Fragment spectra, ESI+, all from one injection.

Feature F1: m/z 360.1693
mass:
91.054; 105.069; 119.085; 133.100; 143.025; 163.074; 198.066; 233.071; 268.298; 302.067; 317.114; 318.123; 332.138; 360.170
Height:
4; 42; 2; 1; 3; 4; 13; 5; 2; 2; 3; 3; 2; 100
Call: Candidate ion formulas, none certain: C20H27NO3P+ (score 0.54, explains 92%); C21H27ClNO2+ (score 0.44, explains 92%). If right, neutral C20H26NO3P, [M+H]+. Assuming C20H27NO3P+: main product ions: 332.138 C18H23NO3P+, 318.123 C17H21NO3P+, 119.085 C9H11+, 105.069 C8H9+, 91.054 C7H7+. Eluted at 6.6 min.

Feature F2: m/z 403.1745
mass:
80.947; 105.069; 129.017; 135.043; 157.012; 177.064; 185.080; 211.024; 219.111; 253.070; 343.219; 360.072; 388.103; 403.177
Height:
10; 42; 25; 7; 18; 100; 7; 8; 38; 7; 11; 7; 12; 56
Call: Candidate ion formulas, none certain: C21H28N2O4P+ (score 0.08, explains 67%). By mass alone: 157.012 C6H5O5+, 129.017 C5H5O4+, 105.069 C8H9+. Eluted at 6.2 min.

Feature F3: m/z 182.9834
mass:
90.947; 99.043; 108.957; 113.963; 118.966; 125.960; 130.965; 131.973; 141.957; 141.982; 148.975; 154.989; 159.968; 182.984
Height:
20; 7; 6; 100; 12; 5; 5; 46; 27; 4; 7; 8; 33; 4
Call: Likely inorganic or metal-containing ion. Estimated probability 0.80. Eluted at 6.5 min.

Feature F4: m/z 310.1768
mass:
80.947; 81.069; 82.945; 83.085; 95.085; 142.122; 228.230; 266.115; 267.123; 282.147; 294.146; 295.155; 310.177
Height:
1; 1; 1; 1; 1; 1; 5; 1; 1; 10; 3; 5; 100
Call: Tentative composition C20H24NO2+. Estimated probability 0.51. Eluted at 6.7 min.
Peaks: 81.069 C6H9+; 83.085 C6H11+; 95.085 C7H11+; 142.122 C8H16NO+; 266.115 C17H16NO2+ (loss of C3H8); 282.147 C18H20NO2+ (loss of C2H4); 294.146 C19H20NO2+ (loss of CH4); 295.155 C19H21NO2+•; 310.177 C20H24NO2+ precursor

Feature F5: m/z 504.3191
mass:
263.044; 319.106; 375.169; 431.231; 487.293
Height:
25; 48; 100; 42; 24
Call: [M+NH4]+ of C29H43O4P; best candidate, uncertain: CC(C)(C)c1cc2c(c(C(C)(C)C)c1)OP(=O)(O)Oc1c(cc(C(C)(C)C)cc1C(C)(C)C)C2. Estimated probability 0.63. Eluted at 6.1 min.
Candidates for C29H43O4P [M+NH4]+, with the chance of each: CC(C)(C)c1cc2c(c(C(C)(C)C)c1)OP(=O)(O)Oc1c(cc(C(C)(C)C)cc1C(C)(C)C)C2 63%; something else 37%
Peaks: 263.044 C13H12O4P+; 319.106 C17H20O4P+; 375.169 C21H28O4P+; 431.231 C25H36O4P+ (loss of C4H11N); 487.293 C29H44O4P+ (loss of NH3)

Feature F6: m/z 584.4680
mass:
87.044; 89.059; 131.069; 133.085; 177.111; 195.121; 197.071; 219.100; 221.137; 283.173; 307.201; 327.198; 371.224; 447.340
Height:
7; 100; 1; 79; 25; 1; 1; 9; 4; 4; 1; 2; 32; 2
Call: Tentatively CCCCCCCCCCCCCCOCCOCCOCCOCCOCCOCCOCCOCCO or a related isomer (C30H62O9, [M+NH4]+). Class: Organooxygen compounds. Estimated probability 0.60. Eluted at 6.3 min.
Candidates for C30H62O9 [M+NH4]+, with the chance of each: CCCCCCCCCCCCCCOCCOCCOCCOCCOCCOCCOCCOCCO 60%; something else 40%
Peaks: 87.044 C4H7O2+; 89.059 C4H9O2+; 133.085 C6H13O3+; 177.111 C8H17O4+; 219.100 C13H15O3+; 221.137 C10H21O5+; 283.173 C12H27O7+; 371.224 C16H35O9+

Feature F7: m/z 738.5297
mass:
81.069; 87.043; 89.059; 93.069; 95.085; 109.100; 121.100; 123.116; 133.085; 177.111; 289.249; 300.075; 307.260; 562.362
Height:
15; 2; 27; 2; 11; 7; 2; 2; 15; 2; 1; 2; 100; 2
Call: Tentatively CCCCCC=CCC=CCCCCCCCC(=O)OCCOCCOCCOCCOCCOCCOCCOCCOCCOCCO or a related isomer (C38H72O12, [M+NH4]+). Estimated probability 0.64. Eluted at 6.3 min.
Candidates for C38H72O12 [M+NH4]+, with the chance of each: CCCCCC=CCC=CCCCCCCCC(=O)OCCOCCOCCOCCOCCOCCOCCOCCOCCOCCO 64%; something else 36%
Peaks: 81.069 C6H9+; 89.059 C4H9O2+; 95.085 C7H11+; 109.100 C8H13+; 133.085 C6H13O3+; 307.260 C20H35O2+

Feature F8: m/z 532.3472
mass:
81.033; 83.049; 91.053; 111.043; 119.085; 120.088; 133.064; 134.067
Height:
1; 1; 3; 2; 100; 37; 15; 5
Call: Tentatively CCCCCCCCCCCCCCOCCOCCOCCOCCOCCOS(=O)(=O)O or a related isomer (C24H50O9S, [M+NH4]+). A better scan would help confirm this. Estimated probability 0.60. Eluted at 6.5 min.
Candidates for C24H50O9S [M+NH4]+, with the chance of each: CCCCCCCCCCCCCCOCCOCCOCCOCCOCCOS(=O)(=O)O 60%; something else 40%
Peaks: 119.085 C9H11+; 133.064 C9H9O+

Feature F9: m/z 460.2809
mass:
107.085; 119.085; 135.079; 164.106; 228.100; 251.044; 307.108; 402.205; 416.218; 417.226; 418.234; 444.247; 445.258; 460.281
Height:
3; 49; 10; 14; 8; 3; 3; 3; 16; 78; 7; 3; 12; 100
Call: Candidate ion formulas, none certain: C30H38NO3+ (score 0.83, explains 77%). If right, neutral C30H37NO3, [M+H]+. Assuming C30H38NO3+: assigned ions: 418.234 C27H32NO3+, 416.218 C27H30NO3+, 228.100 C14H14NO2+, 164.106 C10H14NO+, 135.079 C9H11O+, 119.085 C9H11+. Eluted at 6.2 min.

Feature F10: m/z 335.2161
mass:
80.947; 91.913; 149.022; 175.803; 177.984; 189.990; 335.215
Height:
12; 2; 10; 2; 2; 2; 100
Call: Tentative composition C15H31N2O6+. A better scan would help confirm this. Eluted at 6.6 min.

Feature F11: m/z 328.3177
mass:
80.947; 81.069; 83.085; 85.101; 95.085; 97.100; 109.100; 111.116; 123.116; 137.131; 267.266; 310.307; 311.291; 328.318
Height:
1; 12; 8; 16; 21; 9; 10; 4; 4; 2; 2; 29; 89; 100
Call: Likely NAE 18:0, CCCCCCCCCCCCCCCCCC(=O)NCCO or a close isomer (C20H41NO2, [M+H]+). Estimated probability 0.82. Eluted at 6.5 min.
Candidates for C20H41NO2 [M+H]+, with the chance of each: NAE 18:0, CCCCCCCCCCCCCCCCCC(=O)NCCO 82%; something else 18%
Peaks: 81.069 C6H9+; 83.085 C6H11+; 85.101 C6H13+; 95.085 C7H11+; 97.100 C7H13+; 109.100 C8H13+; 111.116 C8H15+; 123.116 C9H15+; 310.307 C20H40NO+ (loss of H2O); 311.291 C20H39O2+ (loss of NH3); 328.318 C20H42NO2+ precursor

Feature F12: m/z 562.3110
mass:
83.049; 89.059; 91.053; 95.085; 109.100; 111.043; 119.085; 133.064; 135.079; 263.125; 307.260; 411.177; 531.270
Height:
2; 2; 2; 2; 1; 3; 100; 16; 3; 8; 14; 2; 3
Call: Candidate ion formulas, none certain: C34H44NO6+ (score 0.79, explains 100%). Assuming C34H44NO6+: main product ions: 307.260 C20H35O2+, 263.125 C15H19O4+, 133.064 C9H9O+, 119.085 C9H11+. Eluted at 6.5 min.

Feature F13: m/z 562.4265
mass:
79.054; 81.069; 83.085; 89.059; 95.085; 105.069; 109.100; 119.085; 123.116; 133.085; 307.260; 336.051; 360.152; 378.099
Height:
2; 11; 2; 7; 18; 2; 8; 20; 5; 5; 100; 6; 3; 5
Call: Tentatively CCCCCC=CCC=CCCCCCCCC(=O)OCCOCCOCCOCCOCCOCCO or a related isomer (C30H56O8, [M+NH4]+). Estimated probability 0.63. Eluted at 6.4 min.
Candidates for C30H56O8 [M+NH4]+, with the chance of each: CCCCCC=CCC=CCCCCCCCC(=O)OCCOCCOCCOCCOCCOCCO 63%; something else 37%
Peaks: 81.069 C6H9+; 95.085 C7H11+; 109.100 C8H13+; 119.085 C9H11+; 123.116 C9H15+; 307.260 C20H35O2+

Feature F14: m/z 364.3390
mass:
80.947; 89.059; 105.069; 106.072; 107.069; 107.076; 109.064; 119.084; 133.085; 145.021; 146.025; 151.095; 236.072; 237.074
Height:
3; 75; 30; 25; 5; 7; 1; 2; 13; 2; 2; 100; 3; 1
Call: Tentatively 2-[2-(2-tetradecoxyethoxy)ethoxy]ethanol, CCCCCCCCCCCCCCOCCOCCOCCO or a related isomer (C20H42O4, [M+NH4]+). A better scan would help confirm this. Estimated probability 0.66. Eluted at 6.4 min.
Candidates for C20H42O4 [M+NH4]+, with the chance of each: 2-[2-(2-tetradecoxyethoxy)ethoxy]ethanol, CCCCCCCCCCCCCCOCCOCCOCCO 66%; something else 34%
Peaks: 105.069 C8H9+; 107.069 C4H11O3+; 151.095 C6H15O4+

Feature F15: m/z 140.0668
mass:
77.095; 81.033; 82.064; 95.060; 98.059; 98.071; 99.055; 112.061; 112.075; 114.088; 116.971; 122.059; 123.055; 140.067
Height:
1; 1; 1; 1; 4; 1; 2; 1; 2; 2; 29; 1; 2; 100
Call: Likely inorganic or metal-containing ion. A better scan would help confirm this. Estimated probability 0.78. Eluted at 6.4 min.

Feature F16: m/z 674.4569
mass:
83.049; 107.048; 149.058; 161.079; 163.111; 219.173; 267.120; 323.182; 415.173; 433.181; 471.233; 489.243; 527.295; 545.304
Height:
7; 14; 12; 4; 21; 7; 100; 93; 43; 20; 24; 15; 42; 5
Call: [M+NH4]+ of C39H60O8, probably CC(C)(C)c1cc(CCC(=O)OCC(CO)(CO)COC(=O)CCc2cc(C(C)(C)C)c(O)c(C(C)(C)C)c2)cc(C(C)(C)C)c1O. Estimated probability 0.77. Eluted at 6.5 min.
Candidates for C39H60O8 [M+NH4]+, with the chance of each: CC(C)(C)c1cc(CCC(=O)OCC(CO)(CO)COC(=O)CCc2cc(C(C)(C)C)c(O)c(C(C)(C)C)c2)cc(C(C)(C)C)c1O 77%; something else 23%
Peaks: 83.049 C5H7O+; 107.048 C7H7O+ hydroxybenzyl; 149.058 C9H9O2+; 163.111 C11H15O+; 219.173 C15H23O+; 267.120 C14H19O5+; 323.182 C18H27O5+; 433.181 C23H29O8+; 489.243 C27H37O8+

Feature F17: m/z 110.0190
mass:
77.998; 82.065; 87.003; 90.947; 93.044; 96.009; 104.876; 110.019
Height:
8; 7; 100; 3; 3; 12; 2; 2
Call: Likely magnesium adduct ion: MgC2H4N3O+. A better scan would help confirm this. Estimated probability 0.90. Eluted at 6.1 min.

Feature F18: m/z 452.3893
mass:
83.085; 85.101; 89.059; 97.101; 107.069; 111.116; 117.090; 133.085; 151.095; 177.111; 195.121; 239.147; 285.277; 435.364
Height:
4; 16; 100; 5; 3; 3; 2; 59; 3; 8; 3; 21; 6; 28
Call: Tentatively CCCCCCCCCCCCCCOCCOCCOCCOCCOCCO or a related isomer (C24H50O6, [M+NH4]+). Class: Organooxygen compounds. Estimated probability 0.54. Eluted at 6.4 min.
Candidates for C24H50O6 [M+NH4]+, with the chance of each: CCCCCCCCCCCCCCOCCOCCOCCOCCOCCO 54%; something else 46%
Peaks: 83.085 C6H11+; 85.101 C6H13+; 97.101 C7H13+; 239.147 C10H23O6+; 435.364 C24H51O6+ (loss of NH3)

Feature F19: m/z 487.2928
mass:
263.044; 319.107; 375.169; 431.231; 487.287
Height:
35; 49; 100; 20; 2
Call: [M+H]+ of C29H43O4P; best candidate, uncertain: CC(C)(C)c1cc2c(c(C(C)(C)C)c1)OP(=O)(O)Oc1c(cc(C(C)(C)C)cc1C(C)(C)C)C2. Estimated probability 0.54. Eluted at 6.1 min.
Candidates for C29H43O4P [M+H]+, with the chance of each: CC(C)(C)c1cc2c(c(C(C)(C)C)c1)OP(=O)(O)Oc1c(cc(C(C)(C)C)cc1C(C)(C)C)C2 54%; CC(C)(C)c1ccc2c(C(C)(C)C)c1Cc1c(C(C)(C)C)ccc(c1C(C)(C)C)OP(=O)(O)O2 4%; COP1(=O)Oc2c(cc(C(C)(C)C)cc2C(C)(C)C)-c2cc(C(C)(C)C)cc(C(C)(C)C)c2O1 4%; CC(C)(C)c1cc2c(c(C(C)(C)C)c1)Cc1c(cc(C(C)(C)C)cc1C(C)(C)C)OP(=O)(O)O2 4%; something else 34%
Peaks: 263.044 C13H12O4P+; 319.107 C17H20O4P+; 375.169 C21H28O4P+; 431.231 C25H36O4P+ (loss of C4H8)

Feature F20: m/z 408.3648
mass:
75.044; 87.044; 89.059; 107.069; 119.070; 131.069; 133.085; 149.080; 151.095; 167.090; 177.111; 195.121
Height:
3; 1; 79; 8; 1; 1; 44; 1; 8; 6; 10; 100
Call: Tentatively 2-[2-[2-(2-tetradecoxyethoxy)ethoxy]ethoxy]ethanol, CCCCCCCCCCCCCCOCCOCCOCCOCCO or a related isomer (C22H46O5, [M+NH4]+). Estimated probability 0.64. Eluted at 6.4 min.
Candidates for C22H46O5 [M+NH4]+, with the chance of each: 2-[2-[2-(2-tetradecoxyethoxy)ethoxy]ethoxy]ethanol, CCCCCCCCCCCCCCOCCOCCOCCOCCO 64%; something else 36%
Peaks: 107.069 C4H11O3+; 151.095 C6H15O4+; 167.090 C6H15O5+; 195.121 C8H19O5+

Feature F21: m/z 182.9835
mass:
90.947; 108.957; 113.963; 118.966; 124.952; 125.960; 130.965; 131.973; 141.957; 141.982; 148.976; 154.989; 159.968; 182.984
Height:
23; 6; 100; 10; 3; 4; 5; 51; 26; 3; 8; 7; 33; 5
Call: Likely inorganic or metal-containing ion. Estimated probability 0.80. Eluted at 6.1 min.

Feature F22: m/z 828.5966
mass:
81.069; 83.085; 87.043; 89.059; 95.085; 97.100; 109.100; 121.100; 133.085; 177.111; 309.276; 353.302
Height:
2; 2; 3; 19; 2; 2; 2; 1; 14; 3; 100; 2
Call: Tentatively CCCCCCCCC=CCCCCCCCC(=O)OCCOCCOCCOCCOCCOCCOCCOCCOCCOCCOCCOCCO or a related isomer (C42H82O14, [M+NH4]+). Estimated probability 0.68. Eluted at 6.6 min.
Candidates for C42H82O14 [M+NH4]+, with the chance of each: CCCCCCCCC=CCCCCCCCC(=O)OCCOCCOCCOCCOCCOCCOCCOCCOCCOCCOCCOCCO 68%; something else 32%
Peaks: 89.059 C4H9O2+; 133.085 C6H13O3+; 309.276 C20H37O2+

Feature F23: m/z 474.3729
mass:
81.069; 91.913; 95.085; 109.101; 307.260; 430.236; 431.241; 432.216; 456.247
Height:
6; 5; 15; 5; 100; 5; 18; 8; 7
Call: Tentative composition C26H52NO6+. A better scan would help confirm this. Much of the strong signal is not assigned to this ion. Eluted at 6.4 min.

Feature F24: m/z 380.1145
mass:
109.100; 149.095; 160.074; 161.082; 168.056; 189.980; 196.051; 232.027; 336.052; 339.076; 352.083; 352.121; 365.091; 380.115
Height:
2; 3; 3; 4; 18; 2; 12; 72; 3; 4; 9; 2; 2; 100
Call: Candidate ion formulas, none certain: C20H24Cl2NO2+ (score 0.85, explains 100%). If right, neutral C20H23Cl2NO2, [M+H]+. Assuming C20H24Cl2NO2+: main product ions: 352.083 C18H20Cl2NO2+, 336.052 C17H16Cl2NO2+, 232.027 C10H12Cl2NO+, 196.051 C10H11ClNO+, 168.056 C9H11ClN+, 149.095 C10H13O+. Mass differences fit C2H4 to 352.083. Eluted at 6.3 min.

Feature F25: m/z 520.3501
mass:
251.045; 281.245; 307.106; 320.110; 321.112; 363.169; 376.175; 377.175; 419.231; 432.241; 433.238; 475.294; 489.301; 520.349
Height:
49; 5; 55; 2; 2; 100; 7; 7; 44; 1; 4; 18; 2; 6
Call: [M+NH4]+ of C30H47O4P; best candidate, uncertain: bis(2,4-ditert-butylphenyl) ethyl phosphate, CCOP(=O)(Oc1ccc(C(C)(C)C)cc1C(C)(C)C)Oc1ccc(C(C)(C)C)cc1C(C)(C)C. Estimated probability 0.64. Eluted at 6.2 min.
Candidates for C30H47O4P [M+NH4]+, with the chance of each: bis(2,4-ditert-butylphenyl) ethyl phosphate, CCOP(=O)(Oc1ccc(C(C)(C)C)cc1C(C)(C)C)Oc1ccc(C(C)(C)C)cc1C(C)(C)C 64%; something else 36%
Peaks: 251.045 C12H12O4P+; 307.106 C16H20O4P+; 363.169 C20H28O4P+; 419.231 C24H36O4P+; 475.294 C28H44O4P+ (loss of C2H7N); 520.349 C30H51NO4P+ precursor

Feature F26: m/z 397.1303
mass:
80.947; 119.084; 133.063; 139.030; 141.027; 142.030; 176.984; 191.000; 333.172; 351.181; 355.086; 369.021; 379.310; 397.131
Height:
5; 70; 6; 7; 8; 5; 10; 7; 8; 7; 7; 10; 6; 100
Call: By mass alone: 119.084 C9H11+. Eluted at 6.7 min.

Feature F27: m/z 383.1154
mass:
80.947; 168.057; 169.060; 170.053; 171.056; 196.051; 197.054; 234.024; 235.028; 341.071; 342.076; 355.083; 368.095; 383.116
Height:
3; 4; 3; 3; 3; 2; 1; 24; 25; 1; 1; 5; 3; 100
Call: Mass differences fit C2H4 to 355.083. By mass alone: 169.060 C7H9N2O3+. Eluted at 6.3 min.

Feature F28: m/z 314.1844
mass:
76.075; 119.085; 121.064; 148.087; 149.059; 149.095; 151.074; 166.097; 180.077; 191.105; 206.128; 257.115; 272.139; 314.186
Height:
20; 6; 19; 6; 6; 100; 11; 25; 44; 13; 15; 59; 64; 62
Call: Mass differences fit C3H6 to 272.139. By mass alone: 149.095 C10H13O+, 121.064 C8H9O+, 119.085 C9H11+, 76.075 C3H10NO+. Eluted at 6.2 min.

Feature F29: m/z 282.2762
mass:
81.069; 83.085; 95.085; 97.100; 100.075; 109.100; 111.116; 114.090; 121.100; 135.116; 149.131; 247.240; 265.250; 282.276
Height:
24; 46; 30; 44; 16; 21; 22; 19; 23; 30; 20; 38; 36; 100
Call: C18H36NO+; most likely C18H35NO as [M+H]+. No structure assigned. Estimated probability 0.75. Eluted at 6.3 min.
Peaks: 81.069 C6H9+; 83.085 C6H11+; 95.085 C7H11+; 97.100 C7H13+; 100.075 C5H10NO+; 109.100 C8H13+; 111.116 C8H15+; 114.090 C6H12NO+; 121.100 C9H13+; 135.116 C10H15+; 149.131 C11H17+; 247.240 C18H31+ (loss of H2O + NH3); 265.250 C18H33O+ (loss of NH3); 282.276 C18H36NO+ precursor

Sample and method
Sample origin: Homo sapiens
Mass spectrometer: Q Exactive
This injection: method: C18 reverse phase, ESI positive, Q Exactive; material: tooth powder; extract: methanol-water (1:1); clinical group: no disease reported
Title: phase2 1000 teeth
Keywords: Teeth, Stains
